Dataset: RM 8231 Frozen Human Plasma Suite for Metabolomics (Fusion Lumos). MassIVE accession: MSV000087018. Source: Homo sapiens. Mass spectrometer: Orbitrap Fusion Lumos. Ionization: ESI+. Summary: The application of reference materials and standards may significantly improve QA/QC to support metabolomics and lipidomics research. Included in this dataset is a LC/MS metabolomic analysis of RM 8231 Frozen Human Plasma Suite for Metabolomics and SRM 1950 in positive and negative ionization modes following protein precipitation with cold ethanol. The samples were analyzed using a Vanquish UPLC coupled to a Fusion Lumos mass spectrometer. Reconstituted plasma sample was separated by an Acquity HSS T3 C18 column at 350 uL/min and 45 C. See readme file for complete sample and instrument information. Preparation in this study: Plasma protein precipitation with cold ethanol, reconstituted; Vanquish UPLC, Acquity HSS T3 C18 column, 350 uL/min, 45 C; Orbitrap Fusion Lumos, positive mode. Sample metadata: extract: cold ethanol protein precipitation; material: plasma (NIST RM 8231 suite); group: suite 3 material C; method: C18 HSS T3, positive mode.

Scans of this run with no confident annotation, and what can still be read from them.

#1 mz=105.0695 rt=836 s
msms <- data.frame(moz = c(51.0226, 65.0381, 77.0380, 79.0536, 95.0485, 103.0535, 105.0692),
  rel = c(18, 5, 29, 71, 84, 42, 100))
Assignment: Composition C8H9+; not identified further.

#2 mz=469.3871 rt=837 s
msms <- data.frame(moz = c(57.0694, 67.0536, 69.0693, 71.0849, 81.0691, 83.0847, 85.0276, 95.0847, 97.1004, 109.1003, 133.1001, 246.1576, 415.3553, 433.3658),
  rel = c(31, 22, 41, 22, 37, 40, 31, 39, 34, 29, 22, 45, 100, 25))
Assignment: Losses from the precursor: 2 H2O to 433.3658, 3 H2O to 415.3553. By mass alone: 133.1001 C10H13+, 109.1003 C8H13+, 97.1004 C7H13+, 95.0847 C7H11+, 85.0276 C4H5O2+, 83.0847 C6H11+, 81.0691 C6H9+, 71.0849 C5H11+, 69.0693 C5H9+, 67.0536 C5H7+, 57.0694 C4H9+. Formula: undetermined. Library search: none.

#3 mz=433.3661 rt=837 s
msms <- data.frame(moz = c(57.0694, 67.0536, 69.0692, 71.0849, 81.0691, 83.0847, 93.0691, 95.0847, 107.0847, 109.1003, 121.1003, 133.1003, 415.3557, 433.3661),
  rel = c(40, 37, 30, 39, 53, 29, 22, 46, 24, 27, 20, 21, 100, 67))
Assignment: Composition C28H49O3+; not identified further.
Peaks: 433.3661 C28H49O3+ (precursor); 133.1003 C10H13+; 121.1003 C9H13+; 109.1003 C8H13+; 107.0847 C8H11+; 95.0847 C7H11+; 93.0691 C7H9+; 83.0847 C6H11+; 81.0691 C6H9+; 71.0849 C5H11+; 69.0692 C5H9+; 67.0536 C5H7+; 57.0694 C4H9+

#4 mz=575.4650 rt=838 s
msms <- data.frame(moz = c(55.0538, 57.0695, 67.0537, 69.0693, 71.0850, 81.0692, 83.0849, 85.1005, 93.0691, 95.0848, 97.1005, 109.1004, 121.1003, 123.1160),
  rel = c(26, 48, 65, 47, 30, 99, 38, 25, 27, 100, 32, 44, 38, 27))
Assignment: Ion formula probably C36H63O5+.
Peaks: 123.1160 C9H15+; 121.1003 C9H13+; 109.1004 C8H13+; 97.1005 C7H13+; 95.0848 C7H11+; 93.0691 C7H9+; 85.1005 C6H13+; 83.0849 C6H11+; 81.0692 C6H9+; 71.0850 C5H11+; 69.0693 C5H9+; 67.0537 C5H7+; 57.0695 C4H9+; 55.0538 C4H7+

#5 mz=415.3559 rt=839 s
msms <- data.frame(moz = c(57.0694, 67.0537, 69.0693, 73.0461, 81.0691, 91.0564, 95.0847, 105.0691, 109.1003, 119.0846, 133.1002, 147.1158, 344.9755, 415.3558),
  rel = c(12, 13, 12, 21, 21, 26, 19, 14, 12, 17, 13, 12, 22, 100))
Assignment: Ion formula probably C28H47O2+.
Peaks: 415.3558 C28H47O2+ (precursor); 147.1158 C11H15+; 133.1002 C10H13+; 119.0846 C9H11+; 109.1003 C8H13+; 105.0691 C8H9+; 95.0847 C7H11+; 81.0691 C6H9+; 69.0693 C5H9+; 67.0537 C5H7+; 57.0694 C4H9+

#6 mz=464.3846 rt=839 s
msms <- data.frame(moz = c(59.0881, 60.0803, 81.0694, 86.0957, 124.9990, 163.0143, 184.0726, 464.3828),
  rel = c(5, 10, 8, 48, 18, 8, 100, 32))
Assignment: Ion formula probably C25H55NO4P+.
Peaks: 464.3828 C25H55NO4P+ (precursor); 184.0726 C5H15NO4P+; 124.9990 C2H6O4P+; 86.0957 C5H12N+; 81.0694 C6H9+; 60.0803 C3H10N+

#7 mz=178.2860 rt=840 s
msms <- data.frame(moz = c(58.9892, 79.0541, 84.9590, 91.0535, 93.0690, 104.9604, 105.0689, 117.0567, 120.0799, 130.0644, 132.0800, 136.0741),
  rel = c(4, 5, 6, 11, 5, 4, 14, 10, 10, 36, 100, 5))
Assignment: Formula: undetermined. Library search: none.

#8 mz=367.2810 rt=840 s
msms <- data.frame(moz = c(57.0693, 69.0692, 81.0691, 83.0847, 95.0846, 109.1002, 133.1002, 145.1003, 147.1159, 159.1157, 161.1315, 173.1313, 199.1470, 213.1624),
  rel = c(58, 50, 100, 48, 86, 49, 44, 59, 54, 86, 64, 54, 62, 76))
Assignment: By mass alone: 161.1315 C12H17+, 159.1157 C12H15+, 147.1159 C11H15+, 145.1003 C11H13+, 133.1002 C10H13+, 109.1002 C8H13+, 95.0846 C7H11+, 83.0847 C6H11+, 81.0691 C6H9+, 69.0692 C5H9+, 57.0693 C4H9+. Formula: undetermined. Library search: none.

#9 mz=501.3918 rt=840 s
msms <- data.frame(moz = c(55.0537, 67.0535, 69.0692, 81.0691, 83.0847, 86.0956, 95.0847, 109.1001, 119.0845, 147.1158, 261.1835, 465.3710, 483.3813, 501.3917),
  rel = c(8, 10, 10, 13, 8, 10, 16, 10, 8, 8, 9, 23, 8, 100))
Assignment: By mass alone: 147.1158 C11H15+, 119.0845 C9H11+, 109.1001 C8H13+, 95.0847 C7H11+, 86.0956 C5H12N+, 83.0847 C6H11+, 81.0691 C6H9+, 69.0692 C5H9+, 67.0535 C5H7+, 55.0537 C4H7+. Formula: undetermined. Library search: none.

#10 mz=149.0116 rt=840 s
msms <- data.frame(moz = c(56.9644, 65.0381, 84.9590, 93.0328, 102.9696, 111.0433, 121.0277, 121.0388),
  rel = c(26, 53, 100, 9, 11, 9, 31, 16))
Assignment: Likely calcium adduct ion: CaC3H9O4+. This scan alone may not settle the call.

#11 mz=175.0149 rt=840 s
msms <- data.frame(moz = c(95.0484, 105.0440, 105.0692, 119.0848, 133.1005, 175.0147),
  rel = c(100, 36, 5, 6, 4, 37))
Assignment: Tentatively Phenylphosphoric acid, O=P(O)(O)Oc1ccccc1 (C6H7O4P, [M+H]+).
Possible structures for C6H7O4P [M+H]+ (probability): Phenylphosphoric acid, O=P(O)(O)Oc1ccccc1, p=52%; O=[PH](O)OOc1ccccc1 (in silico), p=3%; none of these, p=45%
Peaks: 175.0147 C6H8O4P+ (precursor); 95.0484 C6H7O+ loss of HPO3

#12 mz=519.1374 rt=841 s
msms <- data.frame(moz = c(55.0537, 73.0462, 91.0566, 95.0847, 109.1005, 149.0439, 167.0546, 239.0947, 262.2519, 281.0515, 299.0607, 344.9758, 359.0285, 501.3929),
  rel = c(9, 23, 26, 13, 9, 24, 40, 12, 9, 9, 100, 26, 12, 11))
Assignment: Likely siloxane background ion.

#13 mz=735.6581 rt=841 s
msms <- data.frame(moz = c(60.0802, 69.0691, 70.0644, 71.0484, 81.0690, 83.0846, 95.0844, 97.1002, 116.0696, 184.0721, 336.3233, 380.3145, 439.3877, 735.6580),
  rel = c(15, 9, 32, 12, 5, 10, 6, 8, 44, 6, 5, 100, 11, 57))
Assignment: Candidate ion formulas, none certain: C45H87N2O5+ (score 0.72, explains 100%). Assuming C45H87N2O5+: fragments: 439.3877 C26H51N2O3+, 380.3145 C23H42NO3+, 336.3233 C22H42NO+, 116.0696 C5H10NO2+, 97.1002 C7H13+, 95.0844 C7H11+, 83.0846 C6H11+, 81.0690 C6H9+, 71.0484 C4H7O+, 70.0644 C4H8N+, 69.0691 C5H9+, 60.0802 C3H10N+. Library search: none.

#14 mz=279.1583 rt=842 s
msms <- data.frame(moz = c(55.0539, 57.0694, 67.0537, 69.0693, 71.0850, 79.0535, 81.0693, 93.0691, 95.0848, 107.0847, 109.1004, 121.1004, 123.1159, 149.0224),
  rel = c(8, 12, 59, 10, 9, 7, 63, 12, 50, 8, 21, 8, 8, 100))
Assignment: C16H23O4+; most likely C16H22O4 as [M+H]+. No structure assigned.
Possible structures for C16H22O4 [M+H]+ (probability): Dibutyl phthalate, CCCCOC(=O)c1ccccc1C(=O)OCCCC, p=30%; Diisobutyl phthalate, CC(C)COC(=O)c1ccccc1C(=O)OCC(C)C, p=6%; none of these, p=64%
Peaks: 149.0224 C8H5O3+; 123.1159 C9H15+; 121.1004 C9H13+; 109.1004 C8H13+; 107.0847 C8H11+; 95.0848 C7H11+; 93.0691 C7H9+; 81.0693 C6H9+; 79.0535 C6H7+; 71.0850 C5H11+; 69.0693 C5H9+; 67.0537 C5H7+; 57.0694 C4H9+; 55.0539 C4H7+

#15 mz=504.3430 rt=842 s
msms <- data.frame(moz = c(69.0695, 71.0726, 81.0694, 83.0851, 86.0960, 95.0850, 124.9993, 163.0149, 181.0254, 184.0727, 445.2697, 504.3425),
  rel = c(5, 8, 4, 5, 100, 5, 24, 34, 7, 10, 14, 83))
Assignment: Ion formula probably C26H51NO6P+.
Peaks: 504.3425 C26H51NO6P+ (precursor); 445.2697 C23H42O6P+ loss of C3H9N; 184.0727 C5H15NO4P+; 181.0254 C5H10O5P+; 163.0149 C5H8O4P+; 124.9993 C2H6O4P+; 95.0850 C7H11+; 86.0960 C5H12N+; 83.0851 C6H11+; 81.0694 C6H9+; 69.0695 C5H9+
